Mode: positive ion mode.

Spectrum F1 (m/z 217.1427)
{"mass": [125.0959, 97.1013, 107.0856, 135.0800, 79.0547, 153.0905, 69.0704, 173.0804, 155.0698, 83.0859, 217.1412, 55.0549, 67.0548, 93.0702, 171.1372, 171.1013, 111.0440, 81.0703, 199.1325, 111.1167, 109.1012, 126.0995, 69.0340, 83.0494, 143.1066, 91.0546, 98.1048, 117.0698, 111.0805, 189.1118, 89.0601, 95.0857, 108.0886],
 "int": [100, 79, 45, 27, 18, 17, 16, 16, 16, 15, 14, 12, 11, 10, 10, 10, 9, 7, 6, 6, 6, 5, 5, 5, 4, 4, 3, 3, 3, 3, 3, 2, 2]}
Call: Tentatively azelaic acid monoethyl ester, CCOC(=O)CCCCCCCC(=O)O (C11H20O4, [M+H]+). Eluted at 8.7 min.
Peak formulas, by exact mass: m/z 217.1412 C11H21O4+ precursor | m/z 199.1325 C11H19O3+ (H2O lost) | m/z 173.0804 C8H13O4+ (C3H8 lost) | m/z 171.1372 C10H19O2+ (CH2O2 lost) | m/z 171.1013 C9H15O3+ (C2H6O lost) | m/z 155.0698 C8H11O3+ (C3H10O lost) | m/z 153.0905 C9H13O2+ (C2H8O2 lost) | m/z 135.0800 C9H11O+ (C2H10O3 lost) | m/z 125.0959 C8H13O+ (C3H8O3 lost) | m/z 111.1167 C8H15+ (C3H6O4 lost) | m/z 111.0440 C6H7O2+ (C5H14O2 lost) | m/z 109.1012 C8H13+ (C3H8O4 lost) | m/z 107.0856 C8H11+ (C3H10O4 lost) | m/z 97.1013 C7H13+ (C4H8O4 lost) | m/z 93.0702 C7H9+ (C4H12O4 lost) | m/z 83.0859 C6H11+ (C5H10O4 lost) | m/z 83.0494 C5H7O+ (C6H14O3 lost) | m/z 81.0703 C6H9+ (C5H12O4 lost) | m/z 79.0547 C6H7+ (C5H14O4 lost) | m/z 69.0704 C5H9+ (C6H12O4 lost) | m/z 69.0340 C4H5O+ (C7H16O3 lost) | m/z 67.0548 C5H7+ (C6H14O4 lost) | m/z 55.0549 C4H7+ (C7H14O4 lost)
Structure candidates for C11H20O4 [M+H]+, most likely first: azelaic acid monoethyl ester, CCOC(=O)CCCCCCCC(=O)O (0.53) | Undecanedioic acid, O=C(O)CCCCCCCCCC(=O)O (0.03) | not listed (0.44)

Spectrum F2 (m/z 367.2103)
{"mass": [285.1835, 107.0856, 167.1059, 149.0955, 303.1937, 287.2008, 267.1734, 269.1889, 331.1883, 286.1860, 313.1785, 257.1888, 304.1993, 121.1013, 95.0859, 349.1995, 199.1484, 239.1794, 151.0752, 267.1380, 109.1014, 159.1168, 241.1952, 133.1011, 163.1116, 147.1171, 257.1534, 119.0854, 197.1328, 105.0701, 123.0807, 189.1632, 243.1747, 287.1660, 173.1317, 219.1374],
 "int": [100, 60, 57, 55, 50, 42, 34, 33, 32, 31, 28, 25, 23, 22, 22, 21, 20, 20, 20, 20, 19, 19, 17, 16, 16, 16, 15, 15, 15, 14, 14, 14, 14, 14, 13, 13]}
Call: C20H31O6+; most likely C20H30O6 as [M+H]+. No structure assigned. Eluted at 8.7 min.
Peak formulas, by exact mass: m/z 349.1995 C20H29O5+ (H2O lost) | m/z 313.1785 C20H25O3+ (3 H2O lost) | m/z 287.2008 C19H27O2+ (CH4O4 lost) | m/z 285.1835 C19H25O2+ (CH6O4 lost) | m/z 269.1889 C19H25O+ (CH6O5 lost) | m/z 267.1734 C19H23O+ (CH8O5 lost) | m/z 267.1380 C18H19O2+ (C2H12O4 lost) | m/z 257.1888 C18H25O+ (C2H6O5 lost) | m/z 257.1534 C17H21O2+ (C3H10O4 lost) | m/z 243.1747 C17H23O+ (C3H8O5 lost) | m/z 241.1952 C18H25+ (C2H6O6 lost) | m/z 239.1794 C18H23+ (C2H8O6 lost) | m/z 219.1374 C14H19O2+ (C6H12O4 lost) | m/z 199.1484 C15H19+ (C5H12O6 lost) | m/z 197.1328 C15H17+ (C5H14O6 lost) | m/z 189.1632 C14H21+ (C6H10O6 lost) | m/z 173.1317 C13H17+ (C7H14O6 lost) | m/z 167.1059 C10H15O2+ | m/z 163.1116 C11H15O+ | m/z 159.1168 C12H15+ | m/z 151.0752 C9H11O2+ | m/z 149.0955 C10H13O+ | m/z 147.1171 C11H15+ | m/z 133.1011 C10H13+ | m/z 123.0807 C8H11O+ | m/z 121.1013 C9H13+ | m/z 119.0854 C9H11+ | m/z 109.1014 C8H13+ | m/z 107.0856 C8H11+ | m/z 105.0701 C8H9+ | m/z 95.0859 C7H11+

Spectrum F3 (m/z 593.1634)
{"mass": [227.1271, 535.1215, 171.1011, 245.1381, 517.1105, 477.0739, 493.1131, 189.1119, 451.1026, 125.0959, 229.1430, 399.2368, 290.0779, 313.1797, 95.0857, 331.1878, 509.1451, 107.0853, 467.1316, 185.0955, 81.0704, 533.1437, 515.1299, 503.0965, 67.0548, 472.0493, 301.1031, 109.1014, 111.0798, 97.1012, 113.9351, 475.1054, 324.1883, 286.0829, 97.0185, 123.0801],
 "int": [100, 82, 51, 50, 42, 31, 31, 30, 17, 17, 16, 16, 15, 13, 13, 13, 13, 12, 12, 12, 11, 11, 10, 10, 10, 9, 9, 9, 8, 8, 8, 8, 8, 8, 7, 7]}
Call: Best ion formula, uncertain: C31H29O12+. Eluted at 8.7 min.
Peak formulas, by exact mass: m/z 535.1215 C28H23O11+ (C3H6O lost) | m/z 533.1437 C29H25O10+ (C2H4O2 lost) | m/z 517.1105 C28H21O10+ (C3H8O2 lost) | m/z 509.1451 C27H25O10+ (C4H4O2 lost) | m/z 503.0965 C27H19O10+ (C4H10O2 lost) | m/z 493.1131 C26H21O10+ (C5H8O2 lost) | m/z 467.1316 C25H23O9+ (C6H6O3 lost) | m/z 451.1026 C24H19O9+ (C7H10O3 lost) | m/z 290.0779 C15H14O6+• | m/z 227.1271 C12H19O4+ | m/z 189.1119 C9H17O4+ | m/z 185.0955 C13H13O+ | m/z 171.1011 C9H15O3+ | m/z 125.0959 C8H13O+ | m/z 123.0801 C8H11O+ | m/z 111.0798 C7H11O+ | m/z 109.1014 C8H13+ | m/z 107.0853 C8H11+ | m/z 97.1012 C7H13+ | m/z 95.0857 C7H11+ | m/z 81.0704 C6H9+ | m/z 67.0548 C5H7+
Structure candidates for C31H28O12 [M+H]+, most likely first: aurasperone C, COc1cc(OC)c2c(O)c3c(c(-c4c(O)cc5cc6c(c(O)c5c4OC)C(=O)CC(C)(O)O6)c2c1)OC(C)(O)CC3=O (0.31) | CCOCOc1cc2c(c(OC)c1C#CCCc1cc3cc(C(=O)OC)oc(=O)c3c(OC)c1O)C(=O)C=C(OC)C2=O (0.03) | not listed (0.66)

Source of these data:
Listed for the study as a whole: Bacteria, Fungi
Instrument: Q Exactive Plus
Preparation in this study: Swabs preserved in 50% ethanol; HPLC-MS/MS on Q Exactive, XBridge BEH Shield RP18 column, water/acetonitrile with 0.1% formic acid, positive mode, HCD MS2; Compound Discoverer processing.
Study design: Building material coupons (OSB, MDF, gypsum, mold-resistant gypsum) were naturally inoculated at three locations, then wetted or kept dry at high humidity and swabbed over 30 days. Metabolomics, amplicon sequencing and qPCR were used to follow microbial and metabolic succession.
Setting: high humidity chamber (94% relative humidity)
Material: building material coupon swab
Dataset: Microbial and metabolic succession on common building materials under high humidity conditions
